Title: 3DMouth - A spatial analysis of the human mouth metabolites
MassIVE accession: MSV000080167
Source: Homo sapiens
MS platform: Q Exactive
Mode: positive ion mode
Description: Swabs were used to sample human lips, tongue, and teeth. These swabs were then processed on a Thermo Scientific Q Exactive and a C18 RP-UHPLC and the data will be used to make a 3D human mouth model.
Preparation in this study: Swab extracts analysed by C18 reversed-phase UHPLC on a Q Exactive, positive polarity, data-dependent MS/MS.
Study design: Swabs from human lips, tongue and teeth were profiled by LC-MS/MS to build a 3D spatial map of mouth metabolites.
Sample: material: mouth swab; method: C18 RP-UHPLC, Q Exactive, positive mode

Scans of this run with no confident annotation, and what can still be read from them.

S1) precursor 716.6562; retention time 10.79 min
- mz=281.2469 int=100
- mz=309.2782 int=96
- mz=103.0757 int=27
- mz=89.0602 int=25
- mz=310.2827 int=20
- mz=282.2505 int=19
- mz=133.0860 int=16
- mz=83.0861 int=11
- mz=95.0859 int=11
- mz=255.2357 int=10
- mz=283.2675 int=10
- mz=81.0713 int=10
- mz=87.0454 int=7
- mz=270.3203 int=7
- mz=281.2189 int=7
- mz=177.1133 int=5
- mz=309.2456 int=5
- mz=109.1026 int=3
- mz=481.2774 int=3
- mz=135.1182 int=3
Tentative composition C46H86NO4+. This spectrum alone may not be enough to confirm it. (p = 0.51).
Peak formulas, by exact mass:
m/z 83.0861 C6H11+
m/z 95.0859 C7H11+
m/z 103.0757 C5H11O2+
m/z 281.2469 C18H33O2+
m/z 309.2782 C20H37O2+
Chance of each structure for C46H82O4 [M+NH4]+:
CCCCCCCCCCCCCCCC(=O)OC(CO)COC1CCC2(C)C(=CCC3C2CCC2(C)C(C(C)CCCC(C)C)CCC32)C1 16%
none of these 84%

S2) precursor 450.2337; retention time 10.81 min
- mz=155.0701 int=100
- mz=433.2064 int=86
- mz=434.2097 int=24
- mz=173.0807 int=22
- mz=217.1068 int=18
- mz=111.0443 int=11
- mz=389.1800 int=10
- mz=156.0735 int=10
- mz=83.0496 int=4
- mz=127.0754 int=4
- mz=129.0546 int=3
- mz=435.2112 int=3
[M+NH4]+ of C20H32O10, probably 1,4,7,14,17,20-hexaoxacyclohexacosane-8,13,21,26-tetrone, O=C1CCCCC(=O)OCCOCCOC(=O)CCCCC(=O)OCCOCCO1. Likely class: Carboxylic acids and derivatives. (p = 0.74).
Peak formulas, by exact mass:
m/z 83.0496 C5H7O+
m/z 111.0443 C6H7O2+
m/z 217.1068 C10H17O5+
m/z 389.1800 C18H29O9+ loss of C2H7NO
m/z 433.2064 C20H33O10+ loss of NH3
Chance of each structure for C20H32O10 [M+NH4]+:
1,4,7,14,17,20-hexaoxacyclohexacosane-8,13,21,26-tetrone, O=C1CCCCC(=O)OCCOCCOC(=O)CCCCC(=O)OCCOCCO1 74%
none of these 26%

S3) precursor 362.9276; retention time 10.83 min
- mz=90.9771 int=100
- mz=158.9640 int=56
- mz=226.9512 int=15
Probably not a sample metabolite as such: salt cluster ion, C5H5O10Na6+. (p = 0.94)

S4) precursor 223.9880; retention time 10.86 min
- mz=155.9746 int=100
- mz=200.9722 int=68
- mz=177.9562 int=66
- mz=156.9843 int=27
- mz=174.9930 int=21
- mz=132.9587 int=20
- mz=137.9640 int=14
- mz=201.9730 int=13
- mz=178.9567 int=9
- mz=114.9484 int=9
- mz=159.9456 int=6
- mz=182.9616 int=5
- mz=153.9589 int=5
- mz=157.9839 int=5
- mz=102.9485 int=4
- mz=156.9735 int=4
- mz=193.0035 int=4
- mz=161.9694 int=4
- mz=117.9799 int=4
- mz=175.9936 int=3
Likely inorganic or metal-containing ion. (p = 0.80)

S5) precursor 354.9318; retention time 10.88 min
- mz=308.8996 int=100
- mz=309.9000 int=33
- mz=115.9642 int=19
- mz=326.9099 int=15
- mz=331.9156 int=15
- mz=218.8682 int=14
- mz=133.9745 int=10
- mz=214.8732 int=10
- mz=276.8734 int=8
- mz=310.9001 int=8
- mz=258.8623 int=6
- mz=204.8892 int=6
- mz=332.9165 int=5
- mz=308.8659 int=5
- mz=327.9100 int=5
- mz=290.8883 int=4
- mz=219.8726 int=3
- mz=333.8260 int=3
Likely inorganic or metal-containing ion. (p = 0.80)

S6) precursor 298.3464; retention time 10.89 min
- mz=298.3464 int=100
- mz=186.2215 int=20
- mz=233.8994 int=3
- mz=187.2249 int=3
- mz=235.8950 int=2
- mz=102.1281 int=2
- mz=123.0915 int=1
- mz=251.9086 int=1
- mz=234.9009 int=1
Tentative composition C20H44N+. (p = 0.84).
Peak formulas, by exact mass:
m/z 102.1281 C6H16N+
m/z 186.2215 C12H28N+
m/z 298.3464 C20H44N+ (precursor)

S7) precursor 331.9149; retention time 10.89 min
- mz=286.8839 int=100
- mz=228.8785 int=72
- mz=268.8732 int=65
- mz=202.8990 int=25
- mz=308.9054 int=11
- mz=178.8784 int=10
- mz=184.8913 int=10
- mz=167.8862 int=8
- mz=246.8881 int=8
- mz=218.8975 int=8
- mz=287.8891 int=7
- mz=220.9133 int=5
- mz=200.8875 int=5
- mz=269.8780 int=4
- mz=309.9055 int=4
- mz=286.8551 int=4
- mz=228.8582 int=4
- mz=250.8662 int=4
Likely inorganic or metal-containing ion. (p = 0.80)

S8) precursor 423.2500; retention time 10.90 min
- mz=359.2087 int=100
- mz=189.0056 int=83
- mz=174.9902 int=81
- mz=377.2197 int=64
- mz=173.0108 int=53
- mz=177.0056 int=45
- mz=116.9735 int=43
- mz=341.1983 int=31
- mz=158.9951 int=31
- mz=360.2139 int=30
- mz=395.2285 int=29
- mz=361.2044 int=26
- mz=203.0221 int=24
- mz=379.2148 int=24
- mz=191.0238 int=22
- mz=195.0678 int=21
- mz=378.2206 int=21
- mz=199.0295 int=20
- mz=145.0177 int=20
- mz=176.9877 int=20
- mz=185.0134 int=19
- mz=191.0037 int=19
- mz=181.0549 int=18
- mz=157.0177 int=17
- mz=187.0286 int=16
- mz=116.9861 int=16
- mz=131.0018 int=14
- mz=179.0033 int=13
Formula: undetermined. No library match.

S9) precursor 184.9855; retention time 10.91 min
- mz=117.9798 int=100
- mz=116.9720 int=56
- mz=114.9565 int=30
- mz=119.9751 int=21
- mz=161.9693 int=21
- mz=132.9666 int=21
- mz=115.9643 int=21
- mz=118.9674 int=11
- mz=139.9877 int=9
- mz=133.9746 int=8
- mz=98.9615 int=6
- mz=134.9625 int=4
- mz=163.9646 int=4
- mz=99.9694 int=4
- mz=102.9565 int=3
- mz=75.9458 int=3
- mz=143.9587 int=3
Likely inorganic or metal-containing ion. (p = 0.80)

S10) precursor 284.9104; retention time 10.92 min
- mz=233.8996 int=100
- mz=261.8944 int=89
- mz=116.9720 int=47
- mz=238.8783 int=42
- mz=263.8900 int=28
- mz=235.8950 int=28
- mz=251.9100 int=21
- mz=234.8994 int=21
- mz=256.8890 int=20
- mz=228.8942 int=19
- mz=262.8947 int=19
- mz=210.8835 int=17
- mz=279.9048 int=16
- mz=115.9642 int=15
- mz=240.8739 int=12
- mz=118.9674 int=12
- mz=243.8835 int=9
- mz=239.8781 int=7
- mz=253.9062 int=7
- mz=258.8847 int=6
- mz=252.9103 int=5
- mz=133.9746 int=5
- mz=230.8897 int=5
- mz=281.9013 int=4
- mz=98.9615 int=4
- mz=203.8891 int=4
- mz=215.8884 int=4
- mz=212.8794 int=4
Likely inorganic or metal-containing ion. (p = 0.80)

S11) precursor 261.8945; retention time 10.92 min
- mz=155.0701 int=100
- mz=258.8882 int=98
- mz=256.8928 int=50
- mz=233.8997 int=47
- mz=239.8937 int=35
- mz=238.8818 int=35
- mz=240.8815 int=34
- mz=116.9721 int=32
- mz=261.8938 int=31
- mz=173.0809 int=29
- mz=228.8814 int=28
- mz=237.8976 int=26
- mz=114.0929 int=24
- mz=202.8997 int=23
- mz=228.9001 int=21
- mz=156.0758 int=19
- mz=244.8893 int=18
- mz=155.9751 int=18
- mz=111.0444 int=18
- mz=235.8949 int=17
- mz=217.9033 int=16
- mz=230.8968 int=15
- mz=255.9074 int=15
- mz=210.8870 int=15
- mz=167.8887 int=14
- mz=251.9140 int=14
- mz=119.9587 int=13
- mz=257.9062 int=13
Likely inorganic or metal-containing ion. (p = 0.80)

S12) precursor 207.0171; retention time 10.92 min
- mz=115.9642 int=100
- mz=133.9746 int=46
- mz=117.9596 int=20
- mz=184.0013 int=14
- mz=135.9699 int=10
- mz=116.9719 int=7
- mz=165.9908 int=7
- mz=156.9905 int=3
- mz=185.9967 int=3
Likely inorganic or metal-containing ion. (p = 0.80)

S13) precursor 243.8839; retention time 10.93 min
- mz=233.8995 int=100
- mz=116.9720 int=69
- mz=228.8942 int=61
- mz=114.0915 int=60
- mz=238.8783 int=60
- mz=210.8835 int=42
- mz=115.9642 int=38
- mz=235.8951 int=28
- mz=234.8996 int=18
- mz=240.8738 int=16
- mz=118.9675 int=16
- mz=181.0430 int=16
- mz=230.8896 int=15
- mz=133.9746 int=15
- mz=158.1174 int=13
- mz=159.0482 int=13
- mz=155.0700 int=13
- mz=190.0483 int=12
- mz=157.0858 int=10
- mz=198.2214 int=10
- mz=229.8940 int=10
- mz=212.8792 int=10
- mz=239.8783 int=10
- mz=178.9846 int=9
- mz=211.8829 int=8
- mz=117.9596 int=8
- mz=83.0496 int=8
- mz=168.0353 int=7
Likely inorganic or metal-containing ion. (p = 0.80)

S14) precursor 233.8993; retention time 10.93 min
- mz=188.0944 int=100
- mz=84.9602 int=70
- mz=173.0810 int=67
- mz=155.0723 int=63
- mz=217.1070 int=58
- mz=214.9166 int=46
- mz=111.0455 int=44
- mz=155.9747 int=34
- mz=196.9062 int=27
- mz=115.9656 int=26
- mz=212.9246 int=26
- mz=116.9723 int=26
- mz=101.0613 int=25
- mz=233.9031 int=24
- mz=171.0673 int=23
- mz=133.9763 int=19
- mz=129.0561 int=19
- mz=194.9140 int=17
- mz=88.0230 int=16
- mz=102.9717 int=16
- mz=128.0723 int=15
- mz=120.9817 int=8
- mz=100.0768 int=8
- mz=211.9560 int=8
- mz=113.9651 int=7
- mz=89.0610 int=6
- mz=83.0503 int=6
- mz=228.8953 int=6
Formula: undetermined. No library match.

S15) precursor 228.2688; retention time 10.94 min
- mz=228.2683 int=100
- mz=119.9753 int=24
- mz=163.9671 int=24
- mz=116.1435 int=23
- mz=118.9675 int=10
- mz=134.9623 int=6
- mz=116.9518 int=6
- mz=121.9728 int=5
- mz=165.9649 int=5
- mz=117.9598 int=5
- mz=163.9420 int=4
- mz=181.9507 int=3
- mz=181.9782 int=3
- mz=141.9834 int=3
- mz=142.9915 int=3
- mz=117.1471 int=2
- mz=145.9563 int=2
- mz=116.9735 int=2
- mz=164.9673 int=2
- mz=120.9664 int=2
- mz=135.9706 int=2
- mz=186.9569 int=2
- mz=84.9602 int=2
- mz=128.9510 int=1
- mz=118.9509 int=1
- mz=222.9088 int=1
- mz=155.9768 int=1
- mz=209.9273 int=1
Tentative composition C15H34N+. A better scan would help confirm this.

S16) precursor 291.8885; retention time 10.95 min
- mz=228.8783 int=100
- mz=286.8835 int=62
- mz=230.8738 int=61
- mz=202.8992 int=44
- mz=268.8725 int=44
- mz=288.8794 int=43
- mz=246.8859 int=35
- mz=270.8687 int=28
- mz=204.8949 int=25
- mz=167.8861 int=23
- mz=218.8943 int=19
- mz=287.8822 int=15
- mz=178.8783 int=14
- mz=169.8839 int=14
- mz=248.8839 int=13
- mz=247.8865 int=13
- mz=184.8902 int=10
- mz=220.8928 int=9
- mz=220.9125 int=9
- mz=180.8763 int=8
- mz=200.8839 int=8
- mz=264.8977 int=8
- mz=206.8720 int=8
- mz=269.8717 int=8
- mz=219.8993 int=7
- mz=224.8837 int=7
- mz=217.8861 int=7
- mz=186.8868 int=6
Likely inorganic or metal-containing ion. (p = 0.80)

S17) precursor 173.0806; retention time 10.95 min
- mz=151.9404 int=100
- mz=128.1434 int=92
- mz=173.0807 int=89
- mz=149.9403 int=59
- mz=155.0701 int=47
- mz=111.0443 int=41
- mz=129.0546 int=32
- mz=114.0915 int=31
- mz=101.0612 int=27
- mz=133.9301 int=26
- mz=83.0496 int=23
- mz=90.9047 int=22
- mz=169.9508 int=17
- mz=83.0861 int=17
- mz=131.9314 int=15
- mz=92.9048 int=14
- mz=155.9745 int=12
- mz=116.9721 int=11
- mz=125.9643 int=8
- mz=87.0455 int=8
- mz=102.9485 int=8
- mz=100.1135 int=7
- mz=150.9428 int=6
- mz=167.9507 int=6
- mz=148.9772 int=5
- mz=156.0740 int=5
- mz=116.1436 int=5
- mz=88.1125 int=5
The ion is C8H13O4+. A better scan would help confirm this. Some main peaks are unassigned, so the spectrum may be mixed.

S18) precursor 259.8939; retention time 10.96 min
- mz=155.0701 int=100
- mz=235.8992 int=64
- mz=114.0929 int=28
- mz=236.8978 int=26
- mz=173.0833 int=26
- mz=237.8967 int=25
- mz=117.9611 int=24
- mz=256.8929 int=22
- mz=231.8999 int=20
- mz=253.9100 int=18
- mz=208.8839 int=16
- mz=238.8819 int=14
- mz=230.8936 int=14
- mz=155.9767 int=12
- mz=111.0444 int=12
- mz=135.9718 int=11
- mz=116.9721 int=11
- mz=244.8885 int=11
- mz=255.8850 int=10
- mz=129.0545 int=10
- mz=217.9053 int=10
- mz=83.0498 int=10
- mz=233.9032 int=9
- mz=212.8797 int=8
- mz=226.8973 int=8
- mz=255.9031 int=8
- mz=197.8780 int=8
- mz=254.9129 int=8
Likely inorganic or metal-containing ion. (p = 0.80)

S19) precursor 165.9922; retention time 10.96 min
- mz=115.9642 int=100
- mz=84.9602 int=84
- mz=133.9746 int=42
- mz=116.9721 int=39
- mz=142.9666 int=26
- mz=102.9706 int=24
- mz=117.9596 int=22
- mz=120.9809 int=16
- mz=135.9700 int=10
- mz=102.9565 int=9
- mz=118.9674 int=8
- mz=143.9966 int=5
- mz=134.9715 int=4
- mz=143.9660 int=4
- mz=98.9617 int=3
Likely inorganic or metal-containing ion. (p = 0.80)
